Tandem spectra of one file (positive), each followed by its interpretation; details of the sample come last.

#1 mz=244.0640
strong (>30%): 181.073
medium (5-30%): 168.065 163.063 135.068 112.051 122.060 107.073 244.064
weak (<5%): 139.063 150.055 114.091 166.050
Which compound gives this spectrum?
Formula candidates: C10H14NO4S+ (score 0.83, explains 89%). If right, neutral C10H13NO4S, [M+H]+. Under C10H14NO4S+: fragments: 168.065 C8H10NO3+, 150.055 C8H8NO2+, 122.060 C7H8NO+. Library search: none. It comes off at 1.0 min.

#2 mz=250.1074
strong (>30%): 250.108 [C13H16NO4+ precursor]
medium (5-30%): 227.035 140.070 [C7H10NO2+ (C6H6O2 lost)]
weak (<5%): 232.097 [C13H14NO3+ (H2O lost)] 206.115 233.093 204.103 [C12H14NO2+ (CH2O2 lost)] 205.098 182.081 [C9H12NO3+ (C4H4O lost)] 126.055 [C6H8NO2+ (C7H8O2 lost)] 111.044 [C6H7O2+ (C7H9NO2 lost)] 190.087 [C11H12NO2+ (C2H4O2 lost)] 229.013 188.106 [C12H14NO+ (CH2O3 lost)] 138.055 [C7H8NO2+ (C6H8O2 lost)] 163.123 146.097 [C10H12N+ (C3H4O4 lost)] 84.045 [C4H6NO+ (C9H10O3 lost)]
Which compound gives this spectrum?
Ion formula C13H16NO4+; adduct and structure open. A better scan would help confirm this. It comes off at 1.0 min.

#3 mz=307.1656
strong (>30%): 307.167 [C16H23N2O4+ precursor]
medium (5-30%): 289.119 289.155 [C16H21N2O3+ (H2O lost)]
weak (<5%): 147.044 [C9H7O2+ (C7H16N2O2 lost)] 112.076 [C6H10NO+ (C10H13NO3 lost)] 191.084 261.124 [C14H17N2O3+ (C2H6O lost)] 261.161 [C15H21N2O2+ (CH2O2 lost)] 263.140 263.174 125.071 [C6H9N2O+ (C10H14O3 lost)] 245.132 114.055 [C5H8NO2+ (C11H15NO2 lost)] 167.118 [C9H15N2O+ (C7H8O3 lost)] 247.108 [C13H15N2O3+ (C3H8O lost)] 262.108 [C14H16NO4+ (C2H7N lost)] 243.113 [C14H15N2O2+ (C2H8O2 lost)] 271.107
Which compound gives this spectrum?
Ion formula C16H23N2O4+; adduct and structure open. It comes off at 3.2 min.

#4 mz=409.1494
strong (>30%): 409.147 [C20H25O9+ precursor] 391.145 368.171 345.135
medium (5-30%): 373.130 327.123 [C19H19O5+ (CH6O4 lost)] 299.128 [C18H19O4+ (C2H6O5 lost)] 363.146 211.111 [C15H15O+ (C5H10O8 lost)] 392.135 227.107 [C15H15O2+ (C5H10O7 lost)] 243.101 [C15H15O3+ (C5H10O6 lost)] 253.122 [C17H17O2+ (C3H8O7 lost)] 229.121 [C15H17O2+ (C5H8O7 lost)] 374.127 201.091 [C13H13O2+] 267.102 [C17H15O3+ (C3H10O6 lost)] 377.132
What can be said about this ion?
Ion formula C20H25O9+; adduct and structure open. Likely class: Prenol lipids. It comes off at 3.6 min.

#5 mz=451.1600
strong (>30%): 433.154 415.140 [C22H23O8+ (2 H2O lost)] 387.144 [C21H23O7+ (CH2O2 + H2O lost)] 327.126 295.134 369.130 405.160 341.139 271.097 [C16H15O4+ (C6H12O6 lost)] 135.081 173.096 [C12H13O+] 325.144 [C20H21O4+ (C2H6O6 lost)] 109.065 [C7H9O+] 351.124 229.087 [C14H13O3+] 253.122 [C17H17O2+ (C5H10O8 lost)] 397.165 433.110
What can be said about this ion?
Ion formula C22H27O10+; adduct and structure open. It comes off at 4.0 min.

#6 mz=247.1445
strong (>30%): 247.144 [C14H19N2O2+ precursor]
medium (5-30%): 143.060 [C9H7N2+ (C5H12O2 lost)] 201.048 229.134 [C14H17N2O+ (H2O lost)]
weak (<5%): 230.081 229.097 201.138 [C13H17N2+ (CH2O2 lost)] 229.060 187.110 191.083 190.049 173.095 [C12H13O+ (C2H6N2O lost)] 230.116 119.086 [C9H11+ (C5H8N2O2 lost)] 159.080 [C11H11O+ (C3H8N2O lost)] 218.104 145.101 [C11H13+ (C3H6N2O2 lost)] 229.086
What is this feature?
Ion formula probably C14H19N2O2+. It comes off at 4.1 min.

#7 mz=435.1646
strong (>30%): 435.165 [C22H27O9+ precursor] 417.158 371.150
medium (5-30%): 399.146 325.144 [C20H21O4+ (C2H6O5 lost)] 389.165 353.141 269.118 [C17H17O3+ (C5H10O6 lost)] 109.065 [C7H9O+] 283.134 [C18H19O3+ (C4H8O6 lost)] 211.113 [C15H15O+] 241.122 [C16H17O2+ (C6H10O7 lost)] 107.085 [C8H11+] 159.081 [C11H11O+] 329.139 173.096 [C12H13O+] 357.133 [C20H21O6+ (C2H6O3 lost)] 325.107 [C19H17O5+ (C3H10O4 lost)]
Annotation?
Ion formula probably C22H27O9+. A better scan would help confirm this. It comes off at 4.4 min.

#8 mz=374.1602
strong (>30%): 374.161 [C20H24NO6+ precursor]
medium (5-30%): 356.152 124.039 [C6H6NO2+] 86.096 [C5H12N+] 356.114 339.143 321.133 [C17H21O6+ (C3H3N lost)] 215.106 [C14H15O2+ (C6H9NO4 lost)] 356.189 138.055 [C7H8NO2+] 293.138 [C16H21O5+ (C4H3NO lost)] 328.158 233.117 [C14H17O3+ (C6H7NO3 lost)] 310.147
weak (<5%): 275.128 [C16H19O4+ (C4H5NO2 lost)] 173.096 [C12H13O+] 135.080 149.060 [C9H9O2+]
Best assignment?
Ion formula probably C20H24NO6+. It comes off at 4.6 min.

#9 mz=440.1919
strong (>30%): 405.156 387.143 [C21H23O7+ (2 H2O + NH3 lost)] 377.160 [C20H25O7+ (CH5NO2 lost)] 359.149 [C20H23O6+ (CH7NO3 lost)] 423.168 341.139 [C20H21O5+ (CH9NO4 lost)] 313.144 [C19H21O4+ (C2H9NO5 lost)] 127.075 [C7H11O2+]
medium (5-30%): 377.121 405.114 317.139 [C18H21O5+ (C3H9NO4 lost)] 299.128 [C18H19O4+ (C3H11NO5 lost)] 271.133 [C17H19O3+ (C4H11NO6 lost)] 145.086 [C7H13O3+] 331.154 [C19H23O5+ (C2H7NO4 lost)] 387.190 295.133 [C19H19O3+ (C2H11NO6 lost)] 345.134
Annotation?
Likely formula C21H26O9 ([M+NH4]+, ion C21H30NO9+). It comes off at 4.9 min.

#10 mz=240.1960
strong (>30%): 240.196 [C14H26NO2+ precursor]
medium (5-30%): 133.076 108.081 [C7H10N+ (C7H16O2 lost)] 223.123 95.086 [C7H11+ (C7H15NO2 lost)] 106.065 [C7H8N+ (C7H18O2 lost)] 81.070 [C6H9+ (C8H17NO2 lost)]
weak (<5%): 138.091 [C8H12NO+ (C6H14O lost)] 98.060 [C5H8NO+ (C9H18O lost)] 109.101 [C8H13+ (C6H13NO2 lost)] 222.185 [C14H24NO+ (H2O lost)] 125.096 [C8H13O+ (C6H13NO lost)] 134.060 121.101 123.080 107.085 [C8H11+ (C6H15NO2 lost)] 93.070 [C7H9+ (C7H17NO2 lost)] 79.055 [C6H7+ (C8H19NO2 lost)]
Annotation?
Ion formula probably C14H26NO2+. The call may need more than this one scan. It comes off at 5.4 min.

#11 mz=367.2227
strong (>30%): 367.221 [C19H31N2O5+ precursor]
medium (5-30%): 349.163 331.154 303.159 [C18H23O4+ (CH8N2O lost)] 285.149 [C18H21O3+ (CH10N2O2 lost)] 350.166 349.210 349.125 243.138 [C16H19O2+ (C3H12N2O3 lost)] 109.065 [C7H9O+] 187.112 [C13H15O+ (C6H16N2O4 lost)] 217.122 [C14H17O2+ (C5H14N2O3 lost)] 123.080 95.049 [C6H7O+] 145.101 [C11H13+] 161.096 [C11H13O+] 99.044 [C5H7O2+] 159.117 [C12H15+]
What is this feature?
Ion formula C19H31N2O5+; adduct and structure open. A better scan would help confirm this. It comes off at 5.4 min.

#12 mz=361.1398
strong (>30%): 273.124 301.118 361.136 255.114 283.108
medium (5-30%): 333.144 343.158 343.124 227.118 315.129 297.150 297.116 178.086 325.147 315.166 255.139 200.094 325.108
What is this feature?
Losses from the precursor: CO to 333.144, C2H4O2 to 301.118. No formula scored well. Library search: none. It comes off at 5.5 min.

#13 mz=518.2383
strong (>30%): 397.202 [C24H29O5+ (C3H7NO4 lost)] 483.205 501.220 518.231 87.044 [C4H7O2+]
medium (5-30%): 379.190 [C24H27O4+ (C3H9NO5 lost)] 195.149 109.065 [C7H9O+] 137.096 [C9H13O+] 135.080 465.189 [C27H29O7+ (2 H2O + NH3 lost)] 133.101 123.081 95.086 [C7H11+] 149.096 [C10H13O+] 500.228 [C27H34NO8+ (H2O lost)] 99.044 [C5H7O2+] 173.096 [C12H13O+]
What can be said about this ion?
Ion formula probably C27H36NO9+. It comes off at 5.8 min.

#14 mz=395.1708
strong (>30%): 377.156 331.154 [C19H23O5+ (CH2O2 + H2O lost)] 313.143 [C19H21O4+ (CH6O4 lost)] 360.148 378.156 359.149 [C20H23O6+ (2 H2O lost)] 285.148 [C18H21O3+ (C2H6O5 lost)] 349.165 [C19H25O6+ (CH2O2 lost)] 109.065 [C7H9O+] 123.081 271.133 [C17H19O3+ (C3H8O5 lost)] 377.203 317.139 [C18H21O5+ (C2H6O3 lost)] 149.096 [C10H13O+] 107.086 [C8H11+] 173.096 [C12H13O+] 289.144 [C17H21O4+ (C3H6O4 lost)] 119.086 [C9H11+]
Identity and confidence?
Likely formula C20H26O8 ([M+H]+, ion C20H27O8+). It comes off at 6.0 min.

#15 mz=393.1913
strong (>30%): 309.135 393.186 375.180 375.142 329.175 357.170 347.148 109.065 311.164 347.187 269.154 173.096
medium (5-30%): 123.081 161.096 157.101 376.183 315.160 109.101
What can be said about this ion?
Losses from the precursor: H2O to 375.180, 2 H2O to 357.170, C2H6O to 347.148, CH2O2 + H2O to 329.175. Small ions: 157.101 C12H13+, 109.101 C8H13+, 109.065 C7H9O+. No formula scored well. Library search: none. It comes off at 6.4 min.

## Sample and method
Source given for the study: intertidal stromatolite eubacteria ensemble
Acquired on: Q Exactive
Study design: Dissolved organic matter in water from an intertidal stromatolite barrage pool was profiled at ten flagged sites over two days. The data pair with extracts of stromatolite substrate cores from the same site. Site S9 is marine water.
Setting: stromatolite barrage pool
Material: pool water (dissolved organic matter)
Method: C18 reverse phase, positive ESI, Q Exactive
Extract: methanol (100%)
Site: S5
Data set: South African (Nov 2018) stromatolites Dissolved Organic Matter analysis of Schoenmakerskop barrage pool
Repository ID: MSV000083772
